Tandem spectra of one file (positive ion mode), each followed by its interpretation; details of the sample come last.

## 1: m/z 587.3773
128.107 6 C7H14NO+
161.129 6 C7H17N2O2+
168.102 3
185.129 11 C9H17N2O2+
187.108 3
201.123 30 C9H17N2O3+
202.127 2
227.139 100 C11H19N2O3+
228.143 7
243.134 7
267.134 2
283.129 3
345.250 10 C16H33N4O4+
361.245 22 C16H33N4O5+
362.248 2
385.245 5 C18H33N4O5+
386.248 3
387.225 3
427.255 4 C20H35N4O6+
-> [M+H]+ of C27H50N6O8; best candidate, uncertain: CC(=O)NCCCCCNC(=O)CCC(=O)N(O)CCCCCNC(=O)CCC(=O)N(O)CCCCCNC(C)=O. Class: Fatty Acyls. Confidence 0.57. Retention 166 s.
Ranked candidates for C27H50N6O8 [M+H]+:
  0.57 CC(=O)NCCCCCNC(=O)CCC(=O)N(O)CCCCCNC(=O)CCC(=O)N(O)CCCCCNC(C)=O
  0.12 CC(=O)NCCCCCNC(=O)CCC(=O)NCCCCCN(O)C(=O)CCC(=O)NCCCCCN(O)C(C)=O
  0.31 none of these

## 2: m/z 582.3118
140.068 2 C5H11NNaO2+
167.115 1 C7H16N2NaO+
240.084 4
340.185 4
365.216 11
366.220 1
422.191 1 C18H29N3NaO7+
440.201 7
441.204 1
465.233 1
582.312 100 C25H45N5NaO9+ precursor
-> Ion C25H45N5NaO9+, likely [M+Na]+ of C25H45N5O9; structure open. This ion alone may not settle the call. Confidence 0.85. Retention 164 s.

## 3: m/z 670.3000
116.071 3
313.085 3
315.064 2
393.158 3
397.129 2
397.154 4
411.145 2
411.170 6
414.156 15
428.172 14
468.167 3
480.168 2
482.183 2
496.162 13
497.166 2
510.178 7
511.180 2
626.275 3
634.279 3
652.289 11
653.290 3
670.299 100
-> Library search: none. Ranked ion formulas (unconfirmed): C39H44NO9+ (93% of fragment height); C31H48N3O11S+ (96% of fragment height). If right, neutral C39H43NO9, [M+H]+. Assuming C39H44NO9+: fragment formulas: 652.289 C39H42NO8+, 634.279 C39H40NO7+, 626.275 C37H40NO8+, 510.178 C27H28NO9+, 496.162 C26H26NO9+, 482.183 C26H28NO8+, 480.168 C26H26NO8+, 468.167 C25H26NO8+, 428.172 C23H26NO7+, 414.156 C22H24NO7+, 411.145 C23H23O7+, 397.129 C22H21O7+, 315.064 C20H11O4+, 313.085 C21H13O3+, 116.071 C5H10NO2+. Precursor loses H2O to 652.289, 2 H2O to 634.279. Retention 148 s.

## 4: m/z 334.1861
101.060 83 C5H9O2+
109.065 35 C7H9O+
111.044 23 C6H7O2+
111.081 36 C7H11O+
113.060 100 C6H9O2+
115.075 50 C6H11O2+
121.065 13 C8H9O+
123.080 36 C8H11O+
125.060 16 C7H9O2+
127.075 9 C7H11O2+
131.070 50 C6H11O3+
137.096 23 C9H13O+
139.075 10 C8H11O2+
141.091 12 C8H13O2+
144.045 8
149.060 37 C9H9O2+
155.107 11 C9H15O2+
165.091 8 C10H13O2+
167.070 9 C9H11O3+
169.086 41 C9H13O3+
171.102 18 C9H15O3+
293.136 12
-> Ion C15H28NO7+, likely [M+NH4]+ of C15H24O7; structure open. Confidence 0.87. Retention 269 s.

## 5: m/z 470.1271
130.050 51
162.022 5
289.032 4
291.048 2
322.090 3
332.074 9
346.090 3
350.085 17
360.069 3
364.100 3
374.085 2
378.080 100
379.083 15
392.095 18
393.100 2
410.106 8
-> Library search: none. Ranked ion formulas (unconfirmed): C24H24NO7S+ (100% of fragment height). Assuming C24H24NO7S+: peaks explained: 410.106 C22H20NO5S+, 392.095 C22H18NO4S+, 378.080 C21H16NO4S+, 350.085 C20H16NO3S+, 332.074 C20H14NO2S+, 162.022 C5H8NO3S+, 130.050 C5H8NO3+. Retention 275 s.

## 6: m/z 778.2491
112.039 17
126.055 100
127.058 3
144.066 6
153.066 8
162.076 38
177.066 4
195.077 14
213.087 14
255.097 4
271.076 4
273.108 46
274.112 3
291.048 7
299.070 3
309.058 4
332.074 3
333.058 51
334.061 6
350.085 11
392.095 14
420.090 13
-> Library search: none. No formula scored well. Small ions: 153.066 C7H9N2O2+, 144.066 C6H10NO3+, 126.055 C6H8NO2+, 112.039 C5H6NO2+. Retention 225 s.

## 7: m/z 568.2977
168.102 19 C9H14NO2+
197.129 11 C10H17N2O2+
242.150 12 C11H20N3O3+
267.134 10 C13H19N2O4+
281.150 100 C14H21N2O4+
282.153 9
291.134 10 C15H19N2O4+
292.166 13 C15H22N3O3+
309.145 36 C15H21N2O5+
310.176 17 C15H24N3O4+
419.229 22
437.240 33 C21H33N4O6+
487.256 11 C25H35N4O6+ (loss of CH7NO3)
488.288 9
504.283 15 C25H38N5O6+ (loss of CH2O2 + H2O)
505.264 11 C25H37N4O7+ (loss of CH5NO2)
514.266 11 C26H36N5O6+ (loss of 3 H2O)
522.293 23 C25H40N5O7+ (loss of CH2O2)
532.277 60 C26H38N5O7+ (loss of 2 H2O)
533.282 9
550.287 67 C26H40N5O8+ (loss of H2O)
551.291 14
-> Ion C26H42N5O9+, likely [M+H]+ of C26H41N5O9; structure open. Class: Polypeptides. A better scan would help confirm this. Confidence 0.82. Retention 175 s.

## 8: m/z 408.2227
101.060 84 C5H9O2+
109.065 64 C7H9O+
109.101 21 C8H13+
111.044 34 C6H7O2+
111.080 45 C7H11O+
113.060 100 C6H9O2+
115.075 87 C6H11O2+
121.101 18 C9H13+
123.080 55 C8H11O+
125.060 22 C7H9O2+
127.075 14 C7H11O2+
131.070 52 C6H11O3+
137.096 24 C9H13O+
139.075 9 C8H11O2+
139.112 10 C9H15O+
141.091 21 C8H13O2+
145.049 15 C6H9O4+
155.107 12 C9H15O2+
157.086 14 C8H13O3+
169.086 30 C9H13O3+
171.101 18 C9H15O3+
179.107 10 C11H15O2+
-> Ion C18H34NO9+, likely [M+NH4]+ of C18H30O9; structure open. Confidence 0.76. Retention 286 s.

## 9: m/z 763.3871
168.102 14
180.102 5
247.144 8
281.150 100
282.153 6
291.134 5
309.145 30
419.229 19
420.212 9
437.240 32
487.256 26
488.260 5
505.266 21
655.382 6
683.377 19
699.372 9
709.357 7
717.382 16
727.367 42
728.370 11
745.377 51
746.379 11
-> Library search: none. No formula scored well. Precursor loses H2O to 745.377, 2 H2O to 727.367, CH2O2 to 717.382. Retention 250 s.

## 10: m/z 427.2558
128.107 15 C7H14NO+
168.102 4
185.129 20 C9H17N2O2+
186.112 2
227.139 100 C11H19N2O3+
228.143 7
283.129 3
-> Best ion formula, uncertain: C20H35N4O6+. Confidence 0.69. Retention 161 s.

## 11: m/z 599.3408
100.039 6 C4H6NO2+
100.076 13 C5H10NO+
102.091 5 C5H12NO+
119.118 2
153.102 13 C8H13N2O+
154.086 6 C8H12NO2+
165.102 7 C9H13N2O+
166.086 7 C9H12NO2+
181.097 35 C9H13N2O2+
183.113 5 C9H15N2O2+
199.108 32 C9H15N2O3+
200.092 2
201.123 100 C9H17N2O3+
202.127 6
219.134 14
283.129 30
316.151 17 C13H22N3O6+
317.219 4
399.224 3
401.240 32 C18H33N4O6+
402.243 3
483.245 8 C22H35N4O8+
-> Ion C27H47N6O9+, likely [M+H]+ of C27H46N6O9; structure open. Class: Macrolactams. Confidence 0.88. Retention 187 s.
Ranked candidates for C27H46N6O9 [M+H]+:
  0.15 O=C1CCC(=O)N(O)CCCCCNC(=O)CCC(=O)N(O)CCCCCNC(=O)CCC(=O)N(O)CCCC=CN1 (in silico)
  0.85 none of these

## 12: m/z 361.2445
100.039 5 C4H6NO2+
116.071 4 C5H10NO2+
146.060 5 C9H8NO+
154.086 6 C8H12NO2+
159.092 12 C10H11N2+
161.129 21 C7H17N2O2+
165.102 6 C9H13N2O+
188.071 98 C11H10NO2+
201.123 100 C9H17N2O3+
202.127 7
205.097 21
243.134 10 C11H19N2O4+
255.113 13
273.123 42
274.127 4
283.108 20
297.124 4
301.119 28
315.134 6
333.145 9
343.129 8
361.245 12 C16H33N4O5+ precursor
-> Tentatively CC(=O)N(O)CCCCCNC(=O)CCC(=O)N(O)CCCCCN or a related isomer (C16H32N4O5, [M+H]+). Class: Fatty Acyls. Confidence 0.51. Retention 167 s.
Ranked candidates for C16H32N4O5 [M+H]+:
  0.36 CC(=O)N(O)CCCCCNC(=O)CCC(=O)N(O)CCCCCN
  0.64 none of these

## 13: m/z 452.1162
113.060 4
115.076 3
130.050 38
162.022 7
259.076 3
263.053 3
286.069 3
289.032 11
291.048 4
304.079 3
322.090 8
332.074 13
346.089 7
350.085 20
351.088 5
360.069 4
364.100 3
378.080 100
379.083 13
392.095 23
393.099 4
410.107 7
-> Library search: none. Ranked ion formulas (unconfirmed): C24H22NO6S+ (91% of fragment height). Precursor loses C2H4O2 to 392.095. Small ions: 130.050 C5H8NO3+. Retention 280 s.

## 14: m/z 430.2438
102.091 2
115.039 3
123.117 15 C9H15+
159.065 7 C7H11O4+ (*CCOC(=O)CCC(=O)OC)
176.092 5 C7H14NO4+
216.123 100 C10H18NO4+
217.127 6
242.139 4
430.244 26 C21H36NO8+ precursor
-> [M+H]+ of C21H35NO8, probably COC(=O)CCC(=O)OCCN1C(C)(C)CC(OC(=O)CCC(=O)OC)CC1(C)C. Class: Carboxylic acids and derivatives. Confidence 0.78. Retention 180 s.
Ranked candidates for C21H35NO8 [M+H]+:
  0.78 COC(=O)CCC(=O)OCCN1C(C)(C)CC(OC(=O)CCC(=O)OC)CC1(C)C
  0.22 none of these

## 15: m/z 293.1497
105.070 32 C8H9+ (*CCc1ccccc1)
122.096 48 C8H12N+ (*NCCc1ccccc1)
126.055 2
130.050 42 C5H8NO3+ (*CC(NC(C)=O)C(=O)O)
172.061 10 C7H10NO4+ (*C(=O)CCC(NC(C)=O)C(=O)O)
187.123 9 C12H15N2+
188.107 100 C12H14NO+
189.110 7
205.134 24 C12H17N2O+ (loss of C3H4O3)
233.129 34 C13H17N2O2+ (loss of C2H4O2)
234.113 11 C13H16NO3+ (*C(CCC(=O)NCCc1ccccc1)C(=O)O)
234.131 2
247.144 14 C14H19N2O2+ (loss of CH2O2)
251.139 15 C13H19N2O3+ (loss of C2H2O)
275.139 6 C15H19N2O3+ (loss of H2O)
293.150 6 C15H21N2O4+ precursor
-> [M+H]+ of C15H20N2O4, probably 2-acetamido-5-oxo-5-(2-phenylethylamino)pentanoic acid, CC(=O)NC(CCC(=O)NCCc1ccccc1)C(=O)O. Class: Carboxylic acids and derivatives. Confidence 0.70. Retention 174 s.
Ranked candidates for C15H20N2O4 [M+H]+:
  0.70 2-acetamido-5-oxo-5-(2-phenylethylamino)pentanoic acid, CC(=O)NC(CCC(=O)NCCc1ccccc1)C(=O)O
  0.30 none of these

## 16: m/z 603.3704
100.039 5 C4H6NO2+
102.091 4 C5H12NO+
154.086 6 C8H12NO2+
161.129 5 C7H17N2O2+
165.102 8 C9H13N2O+
166.086 8 C9H12NO2+
167.090 3
183.113 10 C9H15N2O2+
184.116 4
201.123 100 C9H17N2O3+
202.127 30
203.129 3
243.134 56
244.138 4
283.129 8
284.132 6
361.245 21 C16H33N4O5+
401.240 26 C18H33N4O6+
402.243 44
403.245 12
443.250 4 C20H35N4O7+
603.361 10
-> Likely CC(=O)NCCCCCN(O)C(=O)CCC(=O)NCCCCCN(O)C(=O)CCC(=O)NCCCCCN(O)C(C)=O or a close isomer (C27H50N6O9, [M+H]+). Class: Fatty Acyls. Confidence 0.70. Retention 176 s.
Ranked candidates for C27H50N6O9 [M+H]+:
  0.18 CC(=O)NCCCCCN(O)C(=O)CCC(=O)NCCCCCN(O)C(=O)CCC(=O)NCCCCCN(O)C(C)=O
  0.82 none of these

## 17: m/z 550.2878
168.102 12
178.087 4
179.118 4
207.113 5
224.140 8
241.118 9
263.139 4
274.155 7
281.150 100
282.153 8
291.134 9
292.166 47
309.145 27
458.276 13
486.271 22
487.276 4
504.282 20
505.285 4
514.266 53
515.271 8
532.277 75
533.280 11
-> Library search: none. No formula scored well. Precursor loses H2O to 532.277, 2 H2O to 514.266, CH2O2 to 504.282, CH2O2 + H2O to 486.271. Retention 207 s.

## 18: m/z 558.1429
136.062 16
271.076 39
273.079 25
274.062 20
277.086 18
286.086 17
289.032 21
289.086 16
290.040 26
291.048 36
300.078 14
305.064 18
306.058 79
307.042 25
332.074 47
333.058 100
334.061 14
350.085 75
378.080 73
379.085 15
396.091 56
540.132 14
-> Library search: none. Ranked ion formulas (unconfirmed): C21H29NNaO15+ (97% of fragment height); C27H28NO10S+ (97% of fragment height). If right, neutral C21H29NO15, [M+Na]+. Assuming C21H29NNaO15+: fragments: 540.132 C21H27NNaO14+, 378.080 C15H17NNaO9+, 350.085 C14H17NNaO8+, 333.058 C14H14NaO8+, 332.074 C14H15NNaO7+, 307.042 C12H12NaO8+, 306.058 C12H13NNaO7+, 305.064 C13H14NaO7+, 291.048 C12H12NaO7+, 289.086 C19H13O3+, 289.032 C12H10NaO7+, 286.086 C19H12NO2+, 277.086 C18H13O3+, 271.076 C19H11O2+. Precursor loses H2O to 540.132, C6H10O5 to 396.091, C6H12O6 to 378.080. Retention 262 s.

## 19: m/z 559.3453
100.039 5 C4H6NO2+
100.076 15 C5H10NO+
102.091 5 C5H12NO+
119.118 4 C5H15N2O+
153.102 14 C8H13N2O+
154.086 6 C8H12NO2+
161.129 23 C7H17N2O2+
166.086 11 C9H12NO2+
181.097 54 C9H13N2O2+
199.108 35 C9H15N2O3+
200.092 11 C9H14NO4+
201.123 100 C9H17N2O3+
202.127 5
219.134 23
243.134 18
283.129 29
301.139 6
316.151 22 C13H22N3O6+
361.245 56 C16H33N4O5+
362.248 6
399.224 5 C18H31N4O6+
443.250 12 C20H35N4O7+
-> Tentatively CC(=O)N(O)CCCCCNC(=O)CCC(=O)N(O)CC=CCCNC(=O)CCC(=O)N(O)CCCCCN or a related isomer (C25H46N6O8, [M+H]+). Confidence 0.52. Retention 169 s.

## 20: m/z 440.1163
116.017 4 C4H6NOS+
120.995 4 C3H5O3S+
122.027 5 C3H8NO2S+
130.050 9 C5H8NO3+
162.022 100 C5H8NO3S+
163.026 3
164.038 3
277.086 25 C18H13O3+
278.090 3
291.048 15 C18H11O2S+
309.058 3
-> Best ion formula, uncertain: C23H22NO6S+. Confidence 0.64. Retention 265 s.

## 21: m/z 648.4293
102.091 2
161.129 8 C7H17N2O2+
165.102 3
183.113 3
201.123 56 C9H17N2O3+
202.127 3
243.134 100
244.138 7
283.129 3
361.245 55 C16H33N4O5+
362.248 5
401.240 6 C18H33N4O6+
443.250 16 C20H35N4O7+
444.254 2
-> [M+NH4]+ of C29H54N6O9; best candidate, uncertain: CC(=O)N(O)CCCCCNC(=O)CCC(=O)N(O)CCCCCNC(=O)CCC(=O)N(O)CCCCCNC(=O)C(C)C. Class: Fatty Acyls. Confidence 0.52. Retention 172 s.
Ranked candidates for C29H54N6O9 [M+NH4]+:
  0.52 CC(=O)N(O)CCCCCNC(=O)CCC(=O)N(O)CCCCCNC(=O)CCC(=O)N(O)CCCCCNC(=O)C(C)C
  0.15 CCCC(=O)NCCCCCN(O)C(=O)CCC(=O)NCCCCCN(O)C(=O)CCC(=O)NCCCCCN(O)C(C)=O
  0.33 none of these

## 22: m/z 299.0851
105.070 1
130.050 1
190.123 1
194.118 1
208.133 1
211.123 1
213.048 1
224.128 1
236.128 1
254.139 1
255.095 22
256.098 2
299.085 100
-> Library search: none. Ranked ion formulas (unconfirmed): C16H15N2O2S+ (47% of fragment height). Precursor loses CO2 to 255.095. Retention 162 s.

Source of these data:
Organism or sample type: Streptomyces sp.
Acquired on: Q Exactive
Study design: Culture extracts of about 100 Streptomyces strains grown on ISP-2 agar medium were profiled by untargeted LC-MS/MS to expand public MS/MS data on actinomycete natural products. The design is a survey of many strains, with no treatment comparison.
Preparation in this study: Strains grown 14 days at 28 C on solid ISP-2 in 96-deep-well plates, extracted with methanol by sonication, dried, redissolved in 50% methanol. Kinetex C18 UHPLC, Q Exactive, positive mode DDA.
Material: culture extract
Extract: methanol
Time: 14 days
Method: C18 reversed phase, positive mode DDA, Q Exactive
Medium: ISP-2 agar
Title: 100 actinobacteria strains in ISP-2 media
